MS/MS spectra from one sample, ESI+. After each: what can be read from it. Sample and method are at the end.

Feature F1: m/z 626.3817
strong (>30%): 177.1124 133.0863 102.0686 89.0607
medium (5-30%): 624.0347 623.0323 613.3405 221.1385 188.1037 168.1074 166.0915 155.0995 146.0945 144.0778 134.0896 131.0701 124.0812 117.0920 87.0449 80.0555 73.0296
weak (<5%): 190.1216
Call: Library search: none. No confident formula. Low-mass fragments fit 133.0863 C6H13O3+, 117.0920 C6H13O2+, 89.0607 C4H9O2+, 87.0449 C4H7O2+. Often a marker: 133.0863 (polyethylene glycol unit), 89.0607 (polyethylene glycol unit); isomers are possible. Retention time: 5.2 min.

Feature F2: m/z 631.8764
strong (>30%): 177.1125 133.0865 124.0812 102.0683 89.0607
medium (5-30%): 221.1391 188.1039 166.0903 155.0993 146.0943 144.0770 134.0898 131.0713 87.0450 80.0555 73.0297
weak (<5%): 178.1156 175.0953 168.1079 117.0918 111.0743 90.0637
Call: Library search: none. No confident formula. Low-mass fragments fit 144.0770 C5H10N3O2+, 133.0865 C6H13O3+, 131.0713 C6H11O3+, 89.0607 C4H9O2+, 87.0450 C4H7O2+. Often a marker: 133.0865 (polyethylene glycol unit), 89.0607 (polyethylene glycol unit); isomers are possible. Retention time: 5.3 min.

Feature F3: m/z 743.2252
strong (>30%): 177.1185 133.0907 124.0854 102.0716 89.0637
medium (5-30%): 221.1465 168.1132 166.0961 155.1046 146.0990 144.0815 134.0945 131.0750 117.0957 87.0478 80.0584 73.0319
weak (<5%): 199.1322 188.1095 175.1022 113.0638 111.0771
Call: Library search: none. No confident formula. Low-mass fragments fit 168.1132 C8H14N3O+, 144.0815 C10H10N+. Retention time: 5.4 min.

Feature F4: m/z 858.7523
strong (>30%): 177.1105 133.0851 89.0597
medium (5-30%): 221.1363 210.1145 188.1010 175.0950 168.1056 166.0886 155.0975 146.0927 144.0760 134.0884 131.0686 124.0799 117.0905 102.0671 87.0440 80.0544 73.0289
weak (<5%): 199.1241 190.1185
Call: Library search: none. No confident formula. Low-mass fragments fit 146.0927 C5H12N3O2+, 89.0597 C4H9O2+, 87.0440 C4H7O2+, 73.0289 C3H5O2+. Often a marker: 89.0597 (polyethylene glycol unit); isomers are possible. Retention time: 5.5 min.

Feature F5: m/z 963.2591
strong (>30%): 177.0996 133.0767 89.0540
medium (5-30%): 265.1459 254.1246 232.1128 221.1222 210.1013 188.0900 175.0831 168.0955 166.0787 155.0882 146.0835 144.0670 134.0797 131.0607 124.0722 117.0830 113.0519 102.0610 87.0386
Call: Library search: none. No confident formula. Low-mass fragments fit 133.0767 C8H9N2+, 131.0607 C8H7N2+. Retention time: 5.5 min.

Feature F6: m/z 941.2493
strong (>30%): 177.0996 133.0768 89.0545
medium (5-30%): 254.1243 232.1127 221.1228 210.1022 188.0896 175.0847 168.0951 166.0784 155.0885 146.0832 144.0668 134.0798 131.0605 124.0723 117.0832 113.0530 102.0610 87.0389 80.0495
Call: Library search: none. No confident formula. Low-mass fragments fit 131.0605 C8H7N2+, 80.0495 C5H6N+. Retention time: 5.5 min.

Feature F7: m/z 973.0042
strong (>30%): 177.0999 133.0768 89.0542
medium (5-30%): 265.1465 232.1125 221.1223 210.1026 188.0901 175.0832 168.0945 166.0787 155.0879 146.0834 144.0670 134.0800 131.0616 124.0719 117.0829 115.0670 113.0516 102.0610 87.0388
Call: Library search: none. No confident formula. Low-mass fragments fit 133.0768 C8H9N2+. Retention time: 5.5 min.

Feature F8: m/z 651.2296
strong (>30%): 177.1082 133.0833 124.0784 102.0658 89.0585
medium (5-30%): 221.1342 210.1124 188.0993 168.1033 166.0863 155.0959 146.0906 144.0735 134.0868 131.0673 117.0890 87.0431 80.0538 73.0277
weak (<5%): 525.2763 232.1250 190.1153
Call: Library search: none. No confident formula. Low-mass fragments fit 102.0658 C3H8N3O+, 73.0277 C3H5O2+. Retention time: 5.6 min.

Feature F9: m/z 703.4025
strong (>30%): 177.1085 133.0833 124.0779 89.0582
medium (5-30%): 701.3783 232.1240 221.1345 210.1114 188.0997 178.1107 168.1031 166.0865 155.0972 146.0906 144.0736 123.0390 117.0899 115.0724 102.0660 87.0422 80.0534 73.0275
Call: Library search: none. No confident formula. Low-mass fragments fit 168.1031 C9H14NO2+, 102.0660 C3H8N3O+. Retention time: 5.6 min.

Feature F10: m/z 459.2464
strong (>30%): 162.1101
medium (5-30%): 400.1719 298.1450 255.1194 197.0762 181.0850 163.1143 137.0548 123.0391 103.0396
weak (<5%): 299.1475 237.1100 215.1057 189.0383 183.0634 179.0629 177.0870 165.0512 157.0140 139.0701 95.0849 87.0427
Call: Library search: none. No confident formula. Neutral losses: C3H9N to 400.1719. Low-mass fragments fit 103.0396 C4H7O3+. Retention time: 5.7 min.

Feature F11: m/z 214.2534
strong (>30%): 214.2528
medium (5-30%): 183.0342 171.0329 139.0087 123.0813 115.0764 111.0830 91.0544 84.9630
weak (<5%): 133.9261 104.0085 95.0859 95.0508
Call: Ion formula probably C14H32N+. A better scan would help confirm this. Retention time: 6.1 min.

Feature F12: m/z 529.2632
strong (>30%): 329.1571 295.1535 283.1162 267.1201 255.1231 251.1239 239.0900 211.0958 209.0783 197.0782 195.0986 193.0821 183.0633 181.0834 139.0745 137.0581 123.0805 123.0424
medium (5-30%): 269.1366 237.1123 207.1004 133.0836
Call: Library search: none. No confident formula. Retention time: 7.7 min.

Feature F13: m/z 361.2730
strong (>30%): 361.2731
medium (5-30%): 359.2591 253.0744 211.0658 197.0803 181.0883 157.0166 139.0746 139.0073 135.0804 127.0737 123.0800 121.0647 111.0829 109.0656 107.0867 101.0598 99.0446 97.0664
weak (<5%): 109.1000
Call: Ion formula probably C23H37O3+. Retention time: 7.8 min.

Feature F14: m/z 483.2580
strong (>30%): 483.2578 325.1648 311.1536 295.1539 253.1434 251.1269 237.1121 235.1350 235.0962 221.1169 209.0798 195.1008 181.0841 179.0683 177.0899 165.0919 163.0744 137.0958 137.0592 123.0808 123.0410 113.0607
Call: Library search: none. No confident formula. Low-mass fragments fit 123.0808 C8H11O+, 113.0607 C6H9O2+. Retention time: 7.8 min.

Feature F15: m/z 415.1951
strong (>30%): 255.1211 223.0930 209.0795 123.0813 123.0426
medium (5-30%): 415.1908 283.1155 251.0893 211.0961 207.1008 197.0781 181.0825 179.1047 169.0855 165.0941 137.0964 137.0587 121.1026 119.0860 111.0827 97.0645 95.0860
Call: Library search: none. No confident formula. Low-mass fragments fit 123.0813 C8H11O+, 119.0860 C9H11+, 95.0860 C7H11+. Retention time: 9.6 min.

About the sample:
Source: Homo sapiens
MS platform: maXis
Method: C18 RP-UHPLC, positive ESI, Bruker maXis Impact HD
Material: feces (swab extract)
Extract: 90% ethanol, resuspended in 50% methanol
Title: feeding study
Tags: human, fecal, swab wash test
MassIVE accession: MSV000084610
